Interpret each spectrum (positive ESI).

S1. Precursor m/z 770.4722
Big peaks [above 33% of base peak]	133.086 [C6H13O3+] 89.059 [C4H9O2+]
Mid-size peaks [8-33%]	177.112 [C8H17O4+] 107.070 [C4H11O3+] 101.059 [C5H9O2+] 87.044 [C4H7O2+]
Small peaks [below 8%]	454.713 322.688 273.159 189.112 175.096 171.102 151.096 145.086 [C7H13O3+] 131.070 [C6H11O3+] 99.044 83.049
ID: Likely formula C33H68O18 ([M+NH4]+, ion C33H72NO18+). Estimated probability 0.89. RT 260 s.
Candidates for C33H68O18 [M+NH4]+, with the chance of each: OCCOCCOCCOCCOCCOCC(COCCOCCOCCOCCOCCO)OCCOCCOCCOCCOCCO 0.13 | something else 0.87

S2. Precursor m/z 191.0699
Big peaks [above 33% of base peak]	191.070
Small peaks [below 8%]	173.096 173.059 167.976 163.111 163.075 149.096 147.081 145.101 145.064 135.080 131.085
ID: Ion formula probably C11H11O3+. RT 303 s.

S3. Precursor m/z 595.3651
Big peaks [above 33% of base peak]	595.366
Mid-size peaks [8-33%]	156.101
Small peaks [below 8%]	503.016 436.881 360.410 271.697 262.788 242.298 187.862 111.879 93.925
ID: Ion formula probably C27H56NaO12+. Another ion of the same compound would help confirm this. RT 347 s.

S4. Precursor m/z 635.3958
Big peaks [above 33% of base peak]	635.397 [C30H60NaO12+ (precursor)]
Mid-size peaks [8-33%]	563.376
Small peaks [below 8%]	577.355 564.379 519.313 505.329 461.269 [C21H42NaO9+] 404.237 403.228 [C18H36NaO8+] 346.193 345.188 [C15H30NaO7+] 287.147 214.239
ID: Ion formula probably C30H60NaO12+. Another ion of the same compound would help confirm this. Estimated probability 0.72. RT 495 s.

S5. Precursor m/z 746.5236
Big peaks [above 33% of base peak]	131.070 [C6H11O3+]
Mid-size peaks [8-33%]	117.091 [C6H13O2+] 103.075 [C5H11O2+] 101.059 [C5H9O2+] 59.050 [C3H7O+]
Small peaks [below 8%]	189.112 175.133 145.085 [C7H13O3+] 117.054 115.075 [C6H11O2+] 59.047
ID: Likely formula C36H72O14 ([M+NH4]+, ion C36H76NO14+). Estimated probability 0.72. RT 543 s.
Candidates for C36H72O14 [M+NH4]+, with the chance of each: CC(O)COC(C)COC(C)COC(C)COC(C)COC(C)COC(C)COC(C)COC(C)COC(C)COC(C)COC(C)C(=O)O (in silico) 0.10 | CC(O)COC(C)COC(C)COC(C)COC(C)COC(C)COC(C)COC(C)COC(C)COC(C)COC(C)COCCC(=O)O 0.05 | something else 0.85

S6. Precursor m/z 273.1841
Big peaks [above 33% of base peak]	273.184 [C18H25O2+ (precursor)]
Mid-size peaks [8-33%]	255.174 [C18H23O+ (H2O lost)]
Small peaks [below 8%]	255.208 245.189 227.179
ID: Likely formula C18H24O2 ([M+H]+, ion C18H25O2+). Estimated probability 0.83. RT 578 s.
Candidates for C18H24O2 [M+H]+, with the chance of each: Galaxolidone, CC1COC(=O)c2cc3c(cc21)C(C)(C)C(C)C3(C)C 0.21 | something else 0.79

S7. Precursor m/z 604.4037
Big peaks [above 33% of base peak]	291.231 [C19H31O2+] 247.205 [C17H27O+] 103.038 [C4H7O3+] 87.044 [C4H7O2+]
Mid-size peaks [8-33%]	209.118 175.096 [C8H15O4+] 165.091 [C10H13O2+] 149.096 [C10H13O+] 147.080 [C10H11O+] 147.065 [C6H11O4+] 135.080 [C9H11O+] 133.085 [C6H13O3+] 131.070 [C6H11O3+] 121.064 [C8H9O+] 89.060 [C4H9O2+] 85.101 [C6H13+] 71.086 [C5H11+]
Small peaks [below 8%]	454.441 234.941 168.942 145.823 81.946
ID: [M+NH4]+ of C31H54O10; a weak lead is CCCCCCCCCc1ccc(OCCOCCOCCOCCOCCOCCOCCOCC(=O)O)cc1 or something close to it. Class: Phenol ethers. Estimated probability 0.52. RT 592 s.
Candidates for C31H54O10 [M+NH4]+, with the chance of each: CCCCCCCCCc1ccc(OCCOCCOCCOCCOCCOCCOCCOCC(=O)O)cc1 0.39 | CCC(C)CCC(CC)c1ccc(OCCOCCOCCOCCOCCOCCOCCOCC(=O)O)cc1 0.05 | CCCCCCC(C)(C)c1ccc(OCCOCCOCCOCCOCCOCCOCCOCC(=O)O)cc1 (in silico) 0.03 | something else 0.53

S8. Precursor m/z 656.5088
Big peaks [above 33% of base peak]	467.372 [C28H51O5+] 383.242 [C21H35O6+] 173.117 [C9H17O3+] 109.101 [C8H13+]
Mid-size peaks [8-33%]	239.236 [C16H31O+] 155.106 [C9H15O2+] 95.085 [C7H11+] 67.054 [C5H7+]
Small peaks [below 8%]	555.450 452.361 319.994 313.976 313.905 308.222 304.299 [C21H38N+] 286.976 283.258 191.904 145.888 137.095 [C9H13O+] 83.085 [C6H11+] 55.000
ID: Ion formula probably C37H70NO8+. RT 702 s.

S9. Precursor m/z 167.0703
Big peaks [above 33% of base peak]	167.070 [C9H11O3+ (precursor)]
Mid-size peaks [8-33%]	149.095 149.060 [C9H9O2+ (H2O lost)] 139.075 [C8H11O2+ (CO lost)] 121.065 [C8H9O+ (CH2O2 lost)] 107.086
Small peaks [below 8%]	165.069 162.189 152.062 143.967 139.111 125.096 125.059 [C7H9O2+ (C2H2O lost)] 123.080 [C8H11O+ (CO2 lost)] 121.100 112.912 107.049 [C7H7O+ (C2H4O2 lost)] 97.064 [C6H9O+ (C3H2O2 lost)] 93.069 [C7H9+ (C2H2O3 lost)] 90.075 88.905 79.054 [C6H7+ (C3H4O3 lost)]
ID: Likely formula C9H10O3 ([M+H]+, ion C9H11O3+). Estimated probability 0.77. RT 958 s.
Candidates for C9H10O3 [M+H]+, with the chance of each: 3-(4-hydroxyphenyl)propionic acid, O=C(O)CCc1ccc(O)cc1 0.08 | 2-(4-hydroxyphenyl)propionic acid, CC(C(=O)O)c1ccc(O)cc1 0.05 | Paeonol, COc1ccc(C(C)=O)c(O)c1 0.03 | something else 0.84

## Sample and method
Source given for the study: environmental samples
Instrument: LTQ Orbitrap Elite
Study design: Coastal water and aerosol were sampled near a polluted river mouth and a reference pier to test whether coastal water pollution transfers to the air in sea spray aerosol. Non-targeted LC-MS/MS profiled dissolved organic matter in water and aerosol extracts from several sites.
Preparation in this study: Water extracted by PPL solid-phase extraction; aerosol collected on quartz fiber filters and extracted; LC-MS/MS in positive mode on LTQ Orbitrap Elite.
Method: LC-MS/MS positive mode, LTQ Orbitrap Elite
Material: aerosol
Setting: coastal air
Latitude and longitude as deposited: 32.54 N, 117.12 W
Site: Border Field
Project: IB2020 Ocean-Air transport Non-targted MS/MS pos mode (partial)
